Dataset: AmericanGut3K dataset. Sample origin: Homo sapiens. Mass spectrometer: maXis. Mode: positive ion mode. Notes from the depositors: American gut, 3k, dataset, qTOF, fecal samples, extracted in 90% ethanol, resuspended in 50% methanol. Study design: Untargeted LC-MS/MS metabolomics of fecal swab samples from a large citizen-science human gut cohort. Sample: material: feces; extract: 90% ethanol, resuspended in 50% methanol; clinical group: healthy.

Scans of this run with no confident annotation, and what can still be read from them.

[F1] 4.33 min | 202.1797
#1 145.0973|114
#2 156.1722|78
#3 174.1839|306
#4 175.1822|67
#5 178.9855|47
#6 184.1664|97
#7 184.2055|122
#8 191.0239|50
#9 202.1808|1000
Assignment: Losses from the precursor: CO to 174.1839. Low-mass fragments fit 174.1839 C10H24NO+.

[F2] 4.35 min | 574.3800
#1 89.0593|130 C4H9O2+
#2 133.0852|72 C6H13O3+
#3 143.1061|1000 C8H15O2+
#4 144.1105|74
#5 557.3514|163 C26H53O12+
#6 558.3455|44 C25H52NO12+
#7 574.3793|462 precursor
Assignment: [M+NH4]+ of C26H52O12; best candidate, uncertain: CCCCCC(=O)OCCOCCOCCOCCOCCOCCOCCOCCOCCOCCO. Likely class: Fatty Acyls. Confidence 0.67.
Ranked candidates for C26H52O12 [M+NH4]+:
- CCCCCC(=O)OCCOCCOCCOCCOCCOCCOCCOCCOCCOCCO, p=67%
- CCC(C)(C)C(=O)OCCOCCOCCOCCOCCOCCOCCOCCOCCOCCO, p=4%
- none of these, p=29%

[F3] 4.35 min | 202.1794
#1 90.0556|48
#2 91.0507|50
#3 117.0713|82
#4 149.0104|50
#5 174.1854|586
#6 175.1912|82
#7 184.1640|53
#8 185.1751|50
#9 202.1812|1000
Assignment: Low-mass fragments fit 174.1854 C10H24NO+, 90.0556 C3H8NO2+. Ranked ion formulas (unconfirmed): C11H24NO2+ (score 0.31, explains 40%).

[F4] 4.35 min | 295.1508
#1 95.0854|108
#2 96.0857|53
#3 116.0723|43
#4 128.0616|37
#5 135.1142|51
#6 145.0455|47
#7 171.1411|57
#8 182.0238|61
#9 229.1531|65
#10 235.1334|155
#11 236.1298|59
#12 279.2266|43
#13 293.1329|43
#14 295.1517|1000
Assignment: Tentative composition C14H24NaO5+. A better scan would help confirm this.

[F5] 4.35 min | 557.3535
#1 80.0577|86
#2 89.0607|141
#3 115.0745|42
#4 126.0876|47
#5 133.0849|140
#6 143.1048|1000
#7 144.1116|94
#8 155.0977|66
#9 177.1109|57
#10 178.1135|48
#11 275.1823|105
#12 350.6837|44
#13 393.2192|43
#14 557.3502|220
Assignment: The ion is C26H53O12+. Much of the strong signal is not assigned to this ion.

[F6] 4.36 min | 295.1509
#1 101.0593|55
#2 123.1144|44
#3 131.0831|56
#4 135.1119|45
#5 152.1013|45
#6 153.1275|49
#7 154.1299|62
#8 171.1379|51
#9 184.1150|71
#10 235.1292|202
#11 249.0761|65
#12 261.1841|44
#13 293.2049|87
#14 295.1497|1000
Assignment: The ion is C14H24NaO5+. A better scan would help confirm this.

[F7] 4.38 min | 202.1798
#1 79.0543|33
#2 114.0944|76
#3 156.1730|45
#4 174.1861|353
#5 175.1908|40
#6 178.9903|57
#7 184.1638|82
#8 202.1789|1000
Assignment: The ion is C11H24NO2+. A better scan would help confirm this.

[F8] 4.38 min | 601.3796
#1 87.0435|85 C4H7O2+
#2 89.0579|254
#3 133.0847|356 C6H13O3+
#4 143.1070|1000 C8H15O2+
#5 144.1022|85
#6 146.0997|87
#7 177.1109|395
#8 199.1109|85 C14H15O+
#9 232.1357|192
#10 253.0509|103
#11 301.1573|141 C22H21O+
#12 334.1136|92
#13 598.3593|120
#14 601.3817|336 precursor
Assignment: Tentative composition C28H57O13+. Confidence 0.75.

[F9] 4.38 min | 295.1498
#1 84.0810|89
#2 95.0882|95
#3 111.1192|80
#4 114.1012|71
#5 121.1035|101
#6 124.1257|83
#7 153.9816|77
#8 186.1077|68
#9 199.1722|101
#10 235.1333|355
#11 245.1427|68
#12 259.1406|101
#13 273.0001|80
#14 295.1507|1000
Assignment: Low-mass fragments fit 114.1012 C5H12N3+, 84.0810 C5H10N+.

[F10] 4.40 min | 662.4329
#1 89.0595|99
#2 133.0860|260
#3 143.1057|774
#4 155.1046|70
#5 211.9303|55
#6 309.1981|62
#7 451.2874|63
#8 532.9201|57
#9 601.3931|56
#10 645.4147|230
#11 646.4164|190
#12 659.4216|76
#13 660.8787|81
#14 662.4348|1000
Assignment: Low-mass fragments fit 133.0860 C6H13O3+, 89.0595 C4H9O2+.

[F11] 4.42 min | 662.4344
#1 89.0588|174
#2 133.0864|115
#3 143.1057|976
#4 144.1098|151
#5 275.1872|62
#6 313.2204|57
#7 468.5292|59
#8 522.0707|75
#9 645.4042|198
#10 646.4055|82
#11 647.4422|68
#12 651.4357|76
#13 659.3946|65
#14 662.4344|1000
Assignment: Losses from the precursor: NH3 to 645.4042. Low-mass fragments fit 89.0588 C4H9O2+. Ranked ion formulas (unconfirmed): C36H60N3O8+ (score 0.28, explains 42%).

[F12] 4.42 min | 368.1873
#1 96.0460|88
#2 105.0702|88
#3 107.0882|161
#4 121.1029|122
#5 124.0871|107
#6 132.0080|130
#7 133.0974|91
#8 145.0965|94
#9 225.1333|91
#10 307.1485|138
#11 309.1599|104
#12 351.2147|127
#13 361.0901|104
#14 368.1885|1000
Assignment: The ion is C19H30NO4S+. A better scan would help confirm this.

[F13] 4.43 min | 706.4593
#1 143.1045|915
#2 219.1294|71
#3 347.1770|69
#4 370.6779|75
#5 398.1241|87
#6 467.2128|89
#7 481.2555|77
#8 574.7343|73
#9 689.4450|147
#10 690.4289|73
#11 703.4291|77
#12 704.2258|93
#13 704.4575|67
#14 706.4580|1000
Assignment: Tentative composition C32H68NO15+. A better scan would help confirm this. Much of the strong signal is not assigned to this ion.

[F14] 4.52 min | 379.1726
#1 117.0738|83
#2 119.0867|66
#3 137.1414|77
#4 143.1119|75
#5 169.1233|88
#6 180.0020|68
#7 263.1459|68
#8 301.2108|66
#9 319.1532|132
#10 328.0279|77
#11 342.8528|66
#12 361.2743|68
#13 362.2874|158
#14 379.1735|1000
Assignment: Tentative composition C20H27O7+. A better scan would help confirm this.

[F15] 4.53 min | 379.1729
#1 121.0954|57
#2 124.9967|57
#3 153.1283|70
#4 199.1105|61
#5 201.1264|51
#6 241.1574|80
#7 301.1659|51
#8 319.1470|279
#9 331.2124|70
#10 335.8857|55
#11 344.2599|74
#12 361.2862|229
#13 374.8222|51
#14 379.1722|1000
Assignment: Tentative composition C18H28NaO7+.
